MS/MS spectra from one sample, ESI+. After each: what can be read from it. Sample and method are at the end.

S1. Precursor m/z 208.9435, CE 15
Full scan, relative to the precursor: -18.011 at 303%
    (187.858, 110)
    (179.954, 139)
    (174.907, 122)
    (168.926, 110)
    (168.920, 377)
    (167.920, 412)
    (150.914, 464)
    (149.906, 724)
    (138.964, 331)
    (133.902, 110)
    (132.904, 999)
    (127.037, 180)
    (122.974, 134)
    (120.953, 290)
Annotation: Likely inorganic or metal-containing ion. Estimated probability 0.80. Retention time: 8 s.

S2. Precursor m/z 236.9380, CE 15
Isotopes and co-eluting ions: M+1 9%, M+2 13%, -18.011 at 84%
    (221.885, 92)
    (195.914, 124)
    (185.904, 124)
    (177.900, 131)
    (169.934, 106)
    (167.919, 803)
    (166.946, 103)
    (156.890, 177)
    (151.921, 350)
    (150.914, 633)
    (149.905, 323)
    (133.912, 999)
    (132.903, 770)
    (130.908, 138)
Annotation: Likely inorganic or metal-containing ion. Estimated probability 0.80. Retention time: 12 s.

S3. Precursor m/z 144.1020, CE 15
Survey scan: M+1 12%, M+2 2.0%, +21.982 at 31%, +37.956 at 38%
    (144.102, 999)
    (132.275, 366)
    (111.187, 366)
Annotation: Ion formula probably C7H14NO2+. This scan alone may not settle the call. Retention time: 24 s.

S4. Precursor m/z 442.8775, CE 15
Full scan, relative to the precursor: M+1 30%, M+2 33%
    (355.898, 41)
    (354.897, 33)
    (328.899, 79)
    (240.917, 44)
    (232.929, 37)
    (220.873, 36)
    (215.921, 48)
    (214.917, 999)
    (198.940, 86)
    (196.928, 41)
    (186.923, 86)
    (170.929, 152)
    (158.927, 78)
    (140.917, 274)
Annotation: Likely inorganic or metal-containing ion. Estimated probability 0.80. Retention time: 35 s.

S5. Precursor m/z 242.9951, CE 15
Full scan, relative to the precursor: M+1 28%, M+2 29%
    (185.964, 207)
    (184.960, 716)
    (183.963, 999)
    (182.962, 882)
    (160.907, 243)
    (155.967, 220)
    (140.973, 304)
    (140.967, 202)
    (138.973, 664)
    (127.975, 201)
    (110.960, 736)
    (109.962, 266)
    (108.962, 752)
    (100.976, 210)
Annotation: Likely inorganic or metal-containing ion. Estimated probability 0.80. Retention time: 36 s.

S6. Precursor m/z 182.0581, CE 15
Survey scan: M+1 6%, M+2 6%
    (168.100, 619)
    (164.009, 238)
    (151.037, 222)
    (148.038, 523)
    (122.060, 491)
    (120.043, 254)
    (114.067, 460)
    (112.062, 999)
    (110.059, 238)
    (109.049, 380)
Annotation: Ion formula C7H13KNO2+; adduct and structure open. Another ion of the same compound would help confirm this. Much of the strong signal is not assigned to this ion. Retention time: 44 s.

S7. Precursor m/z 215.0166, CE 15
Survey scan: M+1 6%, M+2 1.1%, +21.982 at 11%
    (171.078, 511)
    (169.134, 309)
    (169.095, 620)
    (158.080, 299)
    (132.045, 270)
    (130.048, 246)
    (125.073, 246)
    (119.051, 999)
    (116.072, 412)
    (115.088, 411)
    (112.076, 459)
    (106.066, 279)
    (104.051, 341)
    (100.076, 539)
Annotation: Unassigned. Retention time: 47 s.

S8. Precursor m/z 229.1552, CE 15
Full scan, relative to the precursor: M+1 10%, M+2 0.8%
    (229.155, 999) C11H21N2O3+ precursor
    (143.090, 47)
    (142.087, 624) C7H12NO2+ (C4H9NO lost)
    (124.076, 19)
    (114.092, 48) C6H12NO+ (C5H9NO2 lost)
    (114.055, 32) C5H8NO2+ (C6H13NO lost)
Annotation: Tentatively Tmap, CC(C(=O)N1CCCC1C(=O)[O-])[N+](C)(C)C (C11H21N2O3, [M]+). Estimated probability 0.69. Retention time: 48 s.
Ranked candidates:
  Tmap, CC(C(=O)N1CCCC1C(=O)[O-])[N+](C)(C)C as [M]+ (69%)
  C[N+](C)(C)CCC(=O)N1CCCC1C(=O)O as [M]+ (in silico) (3%)
  something else (28%)

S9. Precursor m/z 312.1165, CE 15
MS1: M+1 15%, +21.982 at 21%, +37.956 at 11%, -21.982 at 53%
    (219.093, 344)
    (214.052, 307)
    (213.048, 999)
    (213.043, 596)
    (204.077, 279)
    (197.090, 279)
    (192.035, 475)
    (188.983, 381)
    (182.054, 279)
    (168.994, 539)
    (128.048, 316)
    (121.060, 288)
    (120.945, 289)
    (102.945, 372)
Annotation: Unknown. Retention time: 53 s.

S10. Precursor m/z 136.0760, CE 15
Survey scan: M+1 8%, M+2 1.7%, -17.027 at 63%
    (119.051, 97)
    (119.045, 214)
    (119.039, 130)
    (118.063, 96)
    (110.037, 124)
    (110.033, 212)
    (107.075, 127)
    (107.048, 999) C7H7O+ (CH3N lost)
Annotation: Ion formula C8H10NO+; adduct and structure open. This scan alone may not settle the call. Estimated probability 0.97. Retention time: 61 s.

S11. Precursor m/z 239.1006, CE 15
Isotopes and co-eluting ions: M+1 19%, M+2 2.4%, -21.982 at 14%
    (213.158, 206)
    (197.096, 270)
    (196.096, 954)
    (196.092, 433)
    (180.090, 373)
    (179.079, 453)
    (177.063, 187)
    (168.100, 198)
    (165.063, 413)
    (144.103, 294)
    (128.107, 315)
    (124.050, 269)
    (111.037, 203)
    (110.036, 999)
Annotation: Mass differences fit HNCO to 196.096, C2H4O2 to 179.079. Retention time: 64 s.

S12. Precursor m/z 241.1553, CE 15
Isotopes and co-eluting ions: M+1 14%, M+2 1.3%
    (241.154, 999) C12H21N2O3+ precursor
    (197.164, 20) C11H21N2O+ (CO2 lost)
    (197.102, 24)
    (196.098, 208) C10H14NO3+ (C2H7N lost)
    (181.099, 43) C9H13N2O2+ (C3H8O lost)
    (172.092, 18)
    (168.104, 43)
    (153.071, 18)
    (144.103, 26) C7H14NO2+ (C5H7NO lost)
    (128.109, 63)
    (127.959, 20)
    (126.054, 20) C6H8NO2+ (C6H13NO lost)
    (125.072, 21) C6H9N2O+ (C6H12O2 lost)
    (110.035, 38)
Annotation: Ion formula probably C12H21N2O3+. This scan alone may not settle the call. Estimated probability 0.80. Retention time: 72 s.

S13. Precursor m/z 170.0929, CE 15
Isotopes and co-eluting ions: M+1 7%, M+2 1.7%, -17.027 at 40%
    (159.108, 100)
    (156.064, 100)
    (154.018, 64)
    (142.099, 299)
    (141.041, 54)
    (135.056, 79) C7H7N2O+ (H2O + NH3 lost)
    (124.087, 85) C6H10N3+ (CH2O2 lost)
    (123.052, 51)
    (123.047, 61)
    (118.921, 90)
    (110.977, 67)
    (110.058, 61)
    (101.080, 79)
    (100.077, 999) C5H10NO+ (C2H2N2O lost)
Annotation: Ion C7H12N3O2+, likely [M+H]+ of C7H11N3O2; structure open. This scan alone may not settle the call. Estimated probability 0.89. Retention time: 73 s.
Ranked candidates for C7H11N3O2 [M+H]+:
  c1nc(CN2CCOCC2)no1 (in silico) (7%)
  1-(1,2,4-oxadiazol-3-ylmethyl)pyrrolidin-3-ol, OC1CCN(Cc2ncon2)C1 (4%)
  something else (89%)

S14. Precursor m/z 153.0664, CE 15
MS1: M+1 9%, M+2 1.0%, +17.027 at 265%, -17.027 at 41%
    (153.065, 606) C7H9N2O2+ precursor
    (139.002, 111)
    (137.048, 60)
    (136.040, 999) C7H6NO2+ (NH3 lost)
    (135.034, 96)
    (135.028, 52)
    (126.056, 42) C6H8NO2+ (HCN lost)
    (122.023, 217) C6H4NO2+ (CH5N lost)
    (114.946, 86)
    (112.054, 34)
    (111.062, 52)
    (110.060, 427) C6H8NO+ (HNCO lost)
    (108.044, 613) C6H6NO+ (CH3NO lost)
    (108.021, 44)
Annotation: Likely N1-Methyl-2-pyridone-5-carboxamide, Cn1cc(C(N)=O)ccc1=O (C7H8N2O2, [M+H]+). Estimated probability 0.82. Retention time: 76 s.
Ranked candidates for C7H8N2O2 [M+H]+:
  N1-Methyl-2-pyridone-5-carboxamide, Cn1cc(C(N)=O)ccc1=O (82%)
  something else (18%)

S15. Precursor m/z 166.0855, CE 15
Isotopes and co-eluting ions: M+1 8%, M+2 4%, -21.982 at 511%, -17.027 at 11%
    (150.048, 22)
    (148.041, 130)
    (131.047, 22)
    (126.950, 30)
    (124.089, 21)
    (124.085, 21)
    (121.084, 135)
    (120.081, 999) C8H10N+ (CH2O2 lost)
    (109.075, 30)
    (104.059, 30)
    (103.055, 536) C8H7+ (CH5NO2 lost)
    (102.050, 32)
    (102.045, 49)
    (100.076, 61) C5H10NO+ (C4H2O lost)
Annotation: Ion C9H12NO2+, likely [M+H]+ of C9H11NO2; structure open. Estimated probability 0.80. Retention time: 81 s.
Ranked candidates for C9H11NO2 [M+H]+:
  Phenylalanine, NC(Cc1ccccc1)C(=O)O (10%)
  something else (90%)

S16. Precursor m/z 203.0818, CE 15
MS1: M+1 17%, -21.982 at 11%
    (169.007, 32)
    (161.127, 31)
    (158.088, 29)
    (158.078, 54)
    (157.076, 290) C10H9N2+ (CH2O2 lost)
    (156.065, 46)
    (140.049, 29)
    (132.069, 29)
    (131.070, 85)
    (131.063, 78)
    (130.066, 999) C9H8N+ (C2H3NO2 lost)
    (122.974, 31)
    (109.048, 24)
    (103.053, 35)
Annotation: Ion C11H11N2O2+, likely [M+H-H2O]+ of C11H12N2O3; structure open. Class: Indoles and derivatives. Another ion of the same compound would help confirm this. Estimated probability 0.86. Retention time: 84 s.

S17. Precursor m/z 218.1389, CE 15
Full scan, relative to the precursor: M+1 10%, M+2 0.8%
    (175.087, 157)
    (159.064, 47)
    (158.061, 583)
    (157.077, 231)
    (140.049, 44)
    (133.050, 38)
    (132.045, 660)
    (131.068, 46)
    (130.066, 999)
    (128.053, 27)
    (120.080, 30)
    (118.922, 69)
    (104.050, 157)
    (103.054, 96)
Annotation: No confident match or formula. Retention time: 89 s.

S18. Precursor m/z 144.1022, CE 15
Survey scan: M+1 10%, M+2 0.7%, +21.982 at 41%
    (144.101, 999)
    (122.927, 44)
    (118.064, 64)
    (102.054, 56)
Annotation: Ion formula probably C7H14NO2+. This scan alone may not settle the call. Retention time: 92 s.

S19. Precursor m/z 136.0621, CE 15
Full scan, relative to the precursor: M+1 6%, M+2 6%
    (136.061, 811) C5H6N5+ precursor
    (119.034, 999) C5H3N4+ (NH3 lost)
    (117.061, 396)
Annotation: Ion formula C5H6N5+; adduct and structure open. This scan alone may not settle the call. Estimated probability 0.98. Retention time: 93 s.

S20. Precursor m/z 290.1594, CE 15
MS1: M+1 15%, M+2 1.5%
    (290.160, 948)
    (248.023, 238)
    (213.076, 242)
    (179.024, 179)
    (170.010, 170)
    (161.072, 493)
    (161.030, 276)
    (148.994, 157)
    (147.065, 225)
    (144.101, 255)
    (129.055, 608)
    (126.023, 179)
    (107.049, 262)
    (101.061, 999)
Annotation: Ion formula probably C13H24NO6+. This scan alone may not settle the call. Retention time: 97 s.

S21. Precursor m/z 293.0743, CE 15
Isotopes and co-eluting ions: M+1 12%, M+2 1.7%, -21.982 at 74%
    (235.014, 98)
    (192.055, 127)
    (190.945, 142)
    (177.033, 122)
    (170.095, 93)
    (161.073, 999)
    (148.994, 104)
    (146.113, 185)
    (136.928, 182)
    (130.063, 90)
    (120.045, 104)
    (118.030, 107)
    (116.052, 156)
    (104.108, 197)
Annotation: No confident match or formula. Retention time: 97 s.

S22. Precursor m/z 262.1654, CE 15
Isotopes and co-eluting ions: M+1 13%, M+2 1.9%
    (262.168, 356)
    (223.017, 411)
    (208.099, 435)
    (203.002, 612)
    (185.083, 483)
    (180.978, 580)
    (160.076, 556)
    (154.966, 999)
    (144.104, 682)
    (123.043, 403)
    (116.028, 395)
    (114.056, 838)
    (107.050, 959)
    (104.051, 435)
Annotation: Low-mass fragments fit 114.056 C5H8NO2+. Retention time: 100 s.

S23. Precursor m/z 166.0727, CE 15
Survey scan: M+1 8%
    (166.072, 227) C6H8N5O+ precursor
    (150.049, 76)
    (149.046, 771) C6H5N4O+ (NH3 lost)
    (139.054, 52)
    (135.030, 188) C5H3N4O+ (CH5N lost)
    (134.046, 37)
    (122.059, 51)
    (121.084, 71)
    (121.052, 108) C5H5N4+ (CH3NO lost)
    (120.081, 999)
    (111.038, 42)
    (110.035, 903) C4H4N3O+ (C2H4N2 lost)
    (104.058, 104)
    (103.055, 582)
Annotation: Ion C6H8N5O+, likely [M+H]+ of C6H7N5O; structure open. Estimated probability 0.98. Retention time: 104 s.
Ranked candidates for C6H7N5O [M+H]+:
  1-Methylguanine, Cn1c(N)nc2nc[nH]c2c1=O (19%)
  2-(methylamino)-1,7-dihydropurin-6-one, CNc1nc2nc[nH]c2c(=O)[nH]1 (6%)
  Cn1c(=O)[nH]c2[nH]cnc2c1=N (5%)
  something else (70%)

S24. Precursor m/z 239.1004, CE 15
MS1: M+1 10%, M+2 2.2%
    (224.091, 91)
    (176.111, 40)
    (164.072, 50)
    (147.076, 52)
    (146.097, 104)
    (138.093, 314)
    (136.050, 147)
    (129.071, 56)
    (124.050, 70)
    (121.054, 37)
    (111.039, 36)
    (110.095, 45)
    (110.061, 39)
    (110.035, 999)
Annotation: Low-mass fragments fit 138.093 C8H12NO+. Retention time: 105 s.

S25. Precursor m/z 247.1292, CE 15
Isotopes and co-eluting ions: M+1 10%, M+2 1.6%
    (230.103, 747) C10H16NO5+ (NH3 lost)
    (218.104, 141) C9H16NO5+ (CH3N lost)
    (217.096, 353)
    (216.087, 158) C9H14NO5+ (CH5N lost)
    (215.080, 999)
    (214.073, 647)
    (214.069, 390)
    (202.072, 863) C8H12NO5+ (C2H7N lost)
    (189.099, 127)
    (187.090, 135)
    (184.113, 217)
    (115.053, 141)
    (109.065, 604) C7H9O+ (C3H10N2O4 lost)
    (107.050, 280) C7H7O+ (C3H12N2O4 lost)
Annotation: Ion formula probably C10H19N2O5+. This scan alone may not settle the call. Estimated probability 0.68. Retention time: 112 s.

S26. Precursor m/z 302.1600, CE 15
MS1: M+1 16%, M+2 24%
    (302.162, 56) C14H24NO6+ precursor
    (227.091, 120) C11H15O5+ (C3H9NO lost)
    (154.086, 53) C8H12NO2+ (C6H12O4 lost)
    (145.061, 90)
    (144.103, 229) C7H14NO2+ (C7H10O4 lost)
    (143.119, 107)
    (143.071, 107) C7H11O3+ (C7H13NO3 lost)
    (137.062, 65)
    (132.103, 117) C6H14NO2+ (C8H10O4 lost)
    (130.052, 344)
    (129.054, 139) C6H9O3+ (C8H15NO3 lost)
    (125.060, 999) C7H9O2+ (C7H15NO4 lost)
    (115.076, 72) C6H11O2+ (C8H13NO4 lost)
    (109.065, 252) C7H9O+ (C7H15NO5 lost)
Annotation: Ion formula probably C14H24NO6+. This scan alone may not settle the call. Estimated probability 0.80. Retention time: 113 s.

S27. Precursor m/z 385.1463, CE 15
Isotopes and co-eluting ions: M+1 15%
    (385.148, 234) C16H26NaO9+ precursor
    (227.024, 56)
    (211.129, 82) C10H20NaO3+ (C6H6O6 lost)
    (211.123, 23)
    (210.119, 143)
    (210.022, 23)
    (209.114, 999) C10H18NaO3+ (C6H8O6 lost)
    (199.023, 30)
    (166.086, 31)
    (141.022, 27)
    (133.102, 33)
    (123.015, 21)
    (123.010, 21)
Annotation: Ion formula probably C16H26NaO9+. The call may need more than this one scan. Estimated probability 0.75. Retention time: 122 s.

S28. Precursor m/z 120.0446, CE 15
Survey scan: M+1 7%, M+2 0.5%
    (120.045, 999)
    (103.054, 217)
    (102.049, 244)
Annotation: Ion formula probably C7H6NO+. Possibly formed in the source. Retention time: 126 s.

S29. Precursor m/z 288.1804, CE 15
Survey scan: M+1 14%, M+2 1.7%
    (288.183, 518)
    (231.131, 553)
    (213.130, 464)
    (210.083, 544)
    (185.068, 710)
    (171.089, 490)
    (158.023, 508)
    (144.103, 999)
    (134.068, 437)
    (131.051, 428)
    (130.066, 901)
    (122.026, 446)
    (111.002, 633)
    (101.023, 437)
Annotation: Low-mass fragments fit 130.066 C9H8N+. Often a marker: 130.066 (indole methylene); isomers are possible. Retention time: 127 s.

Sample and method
MS platform: Waters SYNAPT G2-S
